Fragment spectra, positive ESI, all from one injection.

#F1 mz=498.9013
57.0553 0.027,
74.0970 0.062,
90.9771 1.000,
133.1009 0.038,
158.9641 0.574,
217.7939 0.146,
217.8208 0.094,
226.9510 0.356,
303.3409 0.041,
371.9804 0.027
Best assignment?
Likely salt cluster ion: C7H3O10F6Na6+. Confidence 0.96. Observed at 6.3 min.

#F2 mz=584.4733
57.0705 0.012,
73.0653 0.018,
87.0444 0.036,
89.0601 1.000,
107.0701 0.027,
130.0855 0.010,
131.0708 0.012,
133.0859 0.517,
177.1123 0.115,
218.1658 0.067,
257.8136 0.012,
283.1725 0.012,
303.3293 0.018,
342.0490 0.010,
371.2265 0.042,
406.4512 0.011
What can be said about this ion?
[M+NH4]+ of C30H62O9; a weak lead is CCCCCCCCCCCCCCOCCOCCOCCOCCOCCOCCOCCOCCO or something close to it. Likely class: Organooxygen compounds. Confidence 0.60. Observed at 6.2 min.
Annotated peaks: 177.1123 C8H17O4+; 133.0859 C6H13O3+; 89.0601 C4H9O2+
Possible structures for C30H62O9 [M+NH4]+ (probability): CCCCCCCCCCCCCCOCCOCCOCCOCCOCCOCCOCCOCCO: 0.60; other: 0.40

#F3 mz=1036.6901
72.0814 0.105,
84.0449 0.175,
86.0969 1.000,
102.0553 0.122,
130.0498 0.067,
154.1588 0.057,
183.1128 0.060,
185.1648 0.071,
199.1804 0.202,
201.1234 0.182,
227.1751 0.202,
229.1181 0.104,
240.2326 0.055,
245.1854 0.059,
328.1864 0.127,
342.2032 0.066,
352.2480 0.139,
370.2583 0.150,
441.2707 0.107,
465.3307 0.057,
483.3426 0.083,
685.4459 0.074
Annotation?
C53H94N7O13+; most likely C53H93N7O13 as [M+H]+. No structure assigned. Confidence 1.00. Observed at 6.4 min.
Annotated peaks: 483.3426 C26H47N2O6+; 370.2583 C20H36NO5+; 352.2480 C20H34NO4+; 328.1864 C15H26N3O5+; 245.1854 C12H25N2O3+; 240.2326 C15H30NO+; 229.1181 C10H17N2O4+; 227.1751 C12H23N2O2+; 201.1234 C9H17N2O3+; 199.1804 C11H23N2O+; 185.1648 C10H21N2O+; 183.1128 C9H15N2O2+; 154.1588 C10H20N+; 130.0498 C5H8NO3+; 102.0553 C4H8NO2+; 86.0969 C5H12N+; 84.0449 C4H6NO+; 72.0814 C4H10N+
Possible structures for C53H93N7O13 [M+H]+ (probability): Surfactin C, CC(C)CCCCCCCCCC1CC(O)=NC(CCC(=O)O)C(O)=NC(CC(C)C)C(O)=NC(CC(C)C)C(O)=NC(C(C)C)C(O)=NC(CC(=O)O)C(O)=NC(CC(C)C)C(O)=NC(CC(C)C)C(=O)O1: 0.30; CCCCCCCCCCCCC1CC(=O)NC(CCC(=O)O)C(=O)NC(CC(C)C)C(=O)NC(CC(C)C)C(=O)NC(C(C)C)C(=O)NC(CC(=O)O)C(=O)NC(CC(C)C)C(=O)NC(CC(C)C)C(=O)O1: 0.15; CC(C)CCCCCCCCCCC1OC(=O)C(CC(C)C)NC(=O)C(CC(C)C)NC(=O)C(CC(=O)O)NC(=O)C(C(C)C)NC(=O)C(CC(C)C)NC(=O)C(CC(C)C)NC(=O)C(CCC(=O)O)NC1=O: 0.07; CCC(C)CCCCCCCCC1CC(O)=NC(CCC(=O)O)C(O)=NC(CC(C)C)C(O)=NC(CC(C)C)C(O)=NC(C(C)C)C(O)=NC(CC(=O)O)C(O)=NC(CC(C)C)C(O)=NC(CC(C)C)C(=O)O1: 0.06; CCC(C)CCCCCCCCC1CC(=O)NC(CCC(=O)O)C(=O)NC(CC(C)C)C(=O)NC(CC(C)C)C(=O)NC(C(C)C)C(=O)NC(CC(=O)O)C(=O)NC(CC(C)C)C(=O)NC(C(C)CC)C(=O)O1: 0.05; other: 0.37

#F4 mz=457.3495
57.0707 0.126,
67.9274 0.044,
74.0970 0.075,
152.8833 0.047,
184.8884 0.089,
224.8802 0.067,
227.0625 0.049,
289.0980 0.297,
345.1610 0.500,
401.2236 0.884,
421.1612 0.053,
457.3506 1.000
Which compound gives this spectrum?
Tentative composition C24H50NaO6+. This ion alone may not settle the call. Some main peaks are unassigned, so the spectrum may be mixed. Observed at 6.4 min.

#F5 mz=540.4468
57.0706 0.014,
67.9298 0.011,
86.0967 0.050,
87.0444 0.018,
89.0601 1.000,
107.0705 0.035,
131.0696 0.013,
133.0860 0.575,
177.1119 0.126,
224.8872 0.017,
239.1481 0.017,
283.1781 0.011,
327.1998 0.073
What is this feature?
[M+NH4]+ of C28H58O8; a weak lead is CCCCCCCCCCCCCCOCCOCCOCCOCCOCCOCCOCCO or something close to it. Confidence 0.60. Observed at 6.2 min.
Possible structures for C28H58O8 [M+NH4]+ (probability): CCCCCCCCCCCCCCOCCOCCOCCOCCOCCOCCOCCO: 0.60; other: 0.40

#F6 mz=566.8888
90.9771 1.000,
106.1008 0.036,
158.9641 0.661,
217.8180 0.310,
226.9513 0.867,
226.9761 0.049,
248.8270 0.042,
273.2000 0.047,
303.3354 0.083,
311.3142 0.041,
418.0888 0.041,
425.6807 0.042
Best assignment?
Likely inorganic or metal-containing ion. Confidence 0.80. Observed at 6.4 min.

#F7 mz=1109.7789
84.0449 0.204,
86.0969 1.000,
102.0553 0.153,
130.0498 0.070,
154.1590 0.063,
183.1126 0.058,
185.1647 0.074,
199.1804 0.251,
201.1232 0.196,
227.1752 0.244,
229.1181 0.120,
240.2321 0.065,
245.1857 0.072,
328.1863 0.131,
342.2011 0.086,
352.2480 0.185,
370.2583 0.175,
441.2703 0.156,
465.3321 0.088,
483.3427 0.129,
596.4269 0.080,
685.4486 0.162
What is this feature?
C57H105N8O13+; most likely C57H101N7O13 as [M+NH4]+. No structure assigned. Confidence 0.89. Observed at 6.3 min.
Annotated peaks: 483.3427 C26H47N2O6+; 465.3321 C26H45N2O5+; 370.2583 C20H36NO5+; 352.2480 C20H34NO4+; 328.1863 C15H26N3O5+; 245.1857 C12H25N2O3+; 240.2321 C15H30NO+; 229.1181 C10H17N2O4+; 227.1752 C12H23N2O2+; 201.1232 C9H17N2O3+; 199.1804 C11H23N2O+; 185.1647 C10H21N2O+; 183.1126 C9H15N2O2+; 154.1590 C10H20N+; 130.0498 C5H8NO3+; 102.0553 C4H8NO2+; 86.0969 C5H12N+; 84.0449 C4H6NO+

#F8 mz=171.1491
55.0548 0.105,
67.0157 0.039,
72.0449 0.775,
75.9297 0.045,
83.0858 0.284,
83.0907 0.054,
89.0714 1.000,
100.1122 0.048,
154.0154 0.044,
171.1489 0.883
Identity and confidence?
C9H19N2O+; most likely C9H18N2O as [M+H]+. No structure assigned. Confidence 0.89. Observed at 6.5 min.
Annotated peaks: 171.1489 precursor; 100.1122 C6H14N+ loss of C3H5NO; 89.0714 C3H9N2O+ loss of C6H10; 83.0858 C6H11+ loss of C3H8N2O; 72.0449 C3H6NO+ loss of C6H13N; 55.0548 C4H7+
Possible structures for C9H18N2O [M+H]+ (probability): 3-Cyclohexyl-1,1-dimethylurea, CN(C)C(=O)NC1CCCCC1: 0.28; other: 0.72

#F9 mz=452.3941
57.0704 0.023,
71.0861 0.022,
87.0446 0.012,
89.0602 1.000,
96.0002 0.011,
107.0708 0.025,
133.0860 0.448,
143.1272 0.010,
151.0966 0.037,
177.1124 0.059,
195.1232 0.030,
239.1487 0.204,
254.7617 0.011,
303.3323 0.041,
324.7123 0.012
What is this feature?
Likely CCCCCCCCCCCCCCOCCOCCOCCOCCOCCO or a close isomer (C24H50O6, [M+NH4]+). Likely class: Organooxygen compounds. Confidence 0.74. Observed at 6.2 min.
Annotated peaks: 239.1487 C10H23O6+
Possible structures for C24H50O6 [M+NH4]+ (probability): CCCCCCCCCCCCCCOCCOCCOCCOCCOCCO: 0.74; other: 0.26

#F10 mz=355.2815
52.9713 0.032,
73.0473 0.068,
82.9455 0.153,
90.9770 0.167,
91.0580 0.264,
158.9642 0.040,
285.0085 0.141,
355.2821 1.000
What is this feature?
Ion formula C19H40NaO4+; adduct and structure open. This ion alone may not settle the call. Observed at 6.3 min.

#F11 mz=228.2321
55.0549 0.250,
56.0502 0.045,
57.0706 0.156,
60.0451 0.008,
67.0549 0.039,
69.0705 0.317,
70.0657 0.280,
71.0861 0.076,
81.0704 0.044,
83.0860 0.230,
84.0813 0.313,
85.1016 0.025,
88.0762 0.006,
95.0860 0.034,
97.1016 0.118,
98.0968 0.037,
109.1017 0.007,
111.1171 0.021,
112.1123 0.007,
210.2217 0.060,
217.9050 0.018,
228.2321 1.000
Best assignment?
C14H30NO+; most likely C14H29NO as [M+H]+. No structure assigned. Confidence 0.86. Observed at 6.2 min.
Annotated peaks: 228.2321 precursor; 210.2217 C14H28N+ loss of H2O; 111.1171 C8H15+; 98.0968 C6H12N+; 97.1016 C7H13+; 95.0860 C7H11+; 85.1016 C6H13+; 84.0813 C5H10N+; 83.0860 C6H11+; 81.0704 C6H9+; 71.0861 C5H11+; 70.0657 C4H8N+; 69.0705 C5H9+; 67.0549 C5H7+; 57.0706 C4H9+; 56.0502 C3H6N+; 55.0549 C4H7+

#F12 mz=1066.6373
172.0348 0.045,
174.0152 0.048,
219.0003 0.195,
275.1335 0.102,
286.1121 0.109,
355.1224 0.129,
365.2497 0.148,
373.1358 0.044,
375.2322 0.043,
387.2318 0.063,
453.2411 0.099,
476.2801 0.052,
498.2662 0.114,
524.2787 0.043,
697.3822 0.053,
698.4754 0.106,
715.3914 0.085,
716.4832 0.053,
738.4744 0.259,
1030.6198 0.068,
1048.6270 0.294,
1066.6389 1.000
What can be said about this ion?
Neutral losses: H2O to 1048.6270, 2 H2O to 1030.6198. Observed at 6.4 min.

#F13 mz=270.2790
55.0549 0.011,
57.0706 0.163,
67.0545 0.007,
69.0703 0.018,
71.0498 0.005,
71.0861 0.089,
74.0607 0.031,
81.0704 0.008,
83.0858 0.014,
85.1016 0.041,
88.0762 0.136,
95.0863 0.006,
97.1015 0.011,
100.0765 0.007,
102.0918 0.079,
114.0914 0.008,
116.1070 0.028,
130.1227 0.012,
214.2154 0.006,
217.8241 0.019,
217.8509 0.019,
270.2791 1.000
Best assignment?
[M+H]+ of C17H35NO; a weak lead is Heptadecanamide, CCCCCCCCCCCCCCCCC(N)=O or something close to it. Confidence 0.58. Observed at 6.3 min.
Annotated peaks: 270.2791 precursor; 130.1227 C7H16NO+; 116.1070 C6H14NO+; 114.0914 C6H12NO+; 102.0918 C5H12NO+; 100.0765 C5H10NO+; 97.1015 C7H13+; 88.0762 C4H10NO+; 85.1016 C6H13+; 83.0858 C6H11+; 81.0704 C6H9+; 74.0607 C3H8NO+; 71.0861 C5H11+; 69.0703 C5H9+; 67.0545 C5H7+; 57.0706 C4H9+; 55.0549 C4H7+
Possible structures for C17H35NO [M+H]+ (probability): Heptadecanamide, CCCCCCCCCCCCCCCCC(N)=O: 0.58; other: 0.42

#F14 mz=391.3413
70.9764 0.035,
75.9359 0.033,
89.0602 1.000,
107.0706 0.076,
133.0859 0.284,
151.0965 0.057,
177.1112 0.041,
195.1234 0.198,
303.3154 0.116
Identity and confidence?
Likely 2-[2-[2-(2-tetradecoxyethoxy)ethoxy]ethoxy]ethanol, CCCCCCCCCCCCCCOCCOCCOCCOCCO or a close isomer (C22H46O5, [M+H]+). Confidence 0.72. Observed at 6.2 min.
Annotated peaks: 195.1234 C8H19O5+; 151.0965 C6H15O4+; 107.0706 C4H11O3+
Possible structures for C22H46O5 [M+H]+ (probability): 2-[2-[2-(2-tetradecoxyethoxy)ethoxy]ethoxy]ethanol, CCCCCCCCCCCCCCOCCOCCOCCOCCO: 0.72; other: 0.28

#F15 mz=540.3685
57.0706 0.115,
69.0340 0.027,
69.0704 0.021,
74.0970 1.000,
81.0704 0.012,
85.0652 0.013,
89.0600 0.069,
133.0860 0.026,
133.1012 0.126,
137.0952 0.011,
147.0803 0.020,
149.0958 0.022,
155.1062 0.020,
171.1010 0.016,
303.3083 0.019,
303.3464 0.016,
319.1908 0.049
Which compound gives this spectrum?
Tentative composition C33H50NO5+. The call may need more than this one scan. Confidence 0.69. Observed at 6.3 min.
Annotated peaks: 319.1908 C19H27O4+; 133.1012 C10H13+; 74.0970 C4H12N+; 57.0706 C4H9+
Possible structures for C33H49NO5 [M+H]+ (probability): Phe-DCA, CC(CCC(=O)NC(Cc1ccccc1)C(=O)O)C1CCC2C3CCC4CC(O)CCC4(C)C3CC(O)C12C: 0.14; other: 0.86

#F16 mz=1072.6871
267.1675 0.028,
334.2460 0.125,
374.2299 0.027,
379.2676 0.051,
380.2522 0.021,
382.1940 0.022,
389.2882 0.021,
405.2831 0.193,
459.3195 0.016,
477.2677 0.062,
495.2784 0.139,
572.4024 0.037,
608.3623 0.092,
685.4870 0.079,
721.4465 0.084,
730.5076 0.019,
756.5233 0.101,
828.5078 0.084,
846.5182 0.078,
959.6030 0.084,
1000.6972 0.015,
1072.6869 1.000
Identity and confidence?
[M+Na]+ of C54H95N7O13; a weak lead is CC(C)CCCCCCCCCCC1CC(O)=NC(CCC(=O)O)C(O)=NC(CC(C)C)C(O)=NC(CC(C)C)C(O)=NC(CC(C)C)C(O)=NC(CC(=O)O)C(O)=NC(CC(C)C)C(O)=NC(C(C)C)C(=O)O1 or something close to it. Confidence 0.51. Observed at 6.4 min.
Annotated peaks: 1072.6869 precursor; 959.6030 C48H84N6NaO12+; 380.2522 C18H35N3NaO4+

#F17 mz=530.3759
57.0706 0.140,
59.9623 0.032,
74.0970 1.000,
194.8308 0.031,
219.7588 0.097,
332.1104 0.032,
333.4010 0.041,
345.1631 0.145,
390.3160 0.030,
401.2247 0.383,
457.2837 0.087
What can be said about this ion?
Low-mass fragments fit 74.0970 C4H12N+. Candidate ion formulas, none certain: C33H53ClNO2+ (score 0.09, explains 51%). Observed at 6.4 min.

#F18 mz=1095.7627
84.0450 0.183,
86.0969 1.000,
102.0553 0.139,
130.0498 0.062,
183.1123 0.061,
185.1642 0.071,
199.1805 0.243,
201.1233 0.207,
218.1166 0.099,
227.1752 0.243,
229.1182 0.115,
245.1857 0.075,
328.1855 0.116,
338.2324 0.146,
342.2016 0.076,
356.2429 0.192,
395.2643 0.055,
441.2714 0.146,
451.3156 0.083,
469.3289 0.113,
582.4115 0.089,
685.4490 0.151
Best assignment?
Tentative composition C56H103N8O13+. Confidence 0.69. Observed at 6.2 min.
Annotated peaks: 395.2643 C19H39O8+; 356.2429 C19H34NO5+; 338.2324 C19H32NO4+; 245.1857 C12H25N2O3+; 229.1182 C10H17N2O4+; 227.1752 C12H23N2O2+; 201.1233 C9H17N2O3+; 199.1805 C11H23N2O+; 185.1642 C10H21N2O+; 183.1123 C9H15N2O2+; 130.0498 C5H8NO3+; 102.0553 C4H8NO2+; 86.0969 C5H12N+; 84.0450 C4H6NO+

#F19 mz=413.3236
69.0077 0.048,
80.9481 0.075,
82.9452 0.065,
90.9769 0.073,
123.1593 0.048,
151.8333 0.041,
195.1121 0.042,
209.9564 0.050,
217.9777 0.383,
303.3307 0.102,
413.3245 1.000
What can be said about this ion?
Ion formula C22H46NaO5+; adduct and structure open. This ion alone may not settle the call. Observed at 6.3 min.

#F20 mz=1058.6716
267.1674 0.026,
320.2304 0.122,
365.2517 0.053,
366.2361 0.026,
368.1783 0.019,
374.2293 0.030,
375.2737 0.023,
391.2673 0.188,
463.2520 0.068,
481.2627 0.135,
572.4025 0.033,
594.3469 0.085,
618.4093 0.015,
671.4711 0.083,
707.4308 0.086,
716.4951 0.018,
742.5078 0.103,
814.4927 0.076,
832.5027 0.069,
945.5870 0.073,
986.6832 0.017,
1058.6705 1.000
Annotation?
C53H93N7NaO13+; most likely C53H93N7O13 as [M+Na]+. No structure assigned. Confidence 0.99. Observed at 6.4 min.
Annotated peaks: 1058.6705 precursor; 945.5870 C47H82N6NaO12+; 368.1783 C12H26N5O8+
Possible structures for C53H93N7O13 [M+Na]+ (probability): Surfactin C, CC(C)CCCCCCCCCC1CC(O)=NC(CCC(=O)O)C(O)=NC(CC(C)C)C(O)=NC(CC(C)C)C(O)=NC(C(C)C)C(O)=NC(CC(=O)O)C(O)=NC(CC(C)C)C(O)=NC(CC(C)C)C(=O)O1: 0.30; CC(C)CCCCCCCCCCC1OC(=O)C(CC(C)C)NC(=O)C(CC(C)C)NC(=O)C(CC(=O)O)NC(=O)C(C(C)C)NC(=O)C(CC(C)C)NC(=O)C(CC(C)C)NC(=O)C(CCC(=O)O)NC1=O: 0.10; CCCCCCCCCCCCC1CC(=O)NC(CCC(=O)O)C(=O)NC(CC(C)C)C(=O)NC(CC(C)C)C(=O)NC(C(C)C)C(=O)NC(CC(=O)O)C(=O)NC(CC(C)C)C(=O)NC(CC(C)C)C(=O)O1: 0.10; CCC(C)CCCCCCCCC1CC(O)=NC(CCC(=O)O)C(O)=NC(CC(C)C)C(O)=NC(CC(C)C)C(O)=NC(C(C)C)C(O)=NC(CC(=O)O)C(O)=NC(CC(C)C)C(O)=NC(CC(C)C)C(=O)O1: 0.06; CCC(C)CCCCCCCCC1CC(=O)NC(CCC(=O)O)C(=O)NC(CC(C)C)C(=O)NC(CC(C)C)C(=O)NC(C(C)C)C(=O)NC(CC(=O)O)C(=O)NC(CC(C)C)C(=O)NC(C(C)CC)C(=O)O1: 0.06; other: 0.38

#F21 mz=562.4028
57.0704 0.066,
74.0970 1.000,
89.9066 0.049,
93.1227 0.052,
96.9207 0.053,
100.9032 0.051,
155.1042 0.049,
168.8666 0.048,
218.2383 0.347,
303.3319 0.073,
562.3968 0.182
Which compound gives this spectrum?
Low-mass fragments fit 74.0970 C4H12N+, 57.0704 C4H9+. Observed at 6.4 min.

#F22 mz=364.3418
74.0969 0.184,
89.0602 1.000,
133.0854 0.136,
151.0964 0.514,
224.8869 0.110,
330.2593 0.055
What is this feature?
C20H46NO4+; most likely C20H42O4 as [M+NH4]+. No structure assigned. Likely class: Organooxygen compounds. Confidence 0.77. Observed at 6.2 min.
Annotated peaks: 151.0964 C6H15O4+
Possible structures for C20H42O4 [M+NH4]+ (probability): 2-[2-(2-tetradecoxyethoxy)ethoxy]ethanol, CCCCCCCCCCCCCCOCCOCCOCCO: 0.51; 2-[2-(2-tetradecan-2-yloxyethoxy)ethoxy]ethanol, CCCCCCCCCCCCC(C)OCCOCCOCCO: 0.05; other: 0.44

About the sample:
Sample origin: Bacillus subtilis
Mass spectrometer: Q Exactive HF
Preparation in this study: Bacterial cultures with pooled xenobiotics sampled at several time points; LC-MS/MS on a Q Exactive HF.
This injection: method: Q Exactive HF; time: time point 7
Data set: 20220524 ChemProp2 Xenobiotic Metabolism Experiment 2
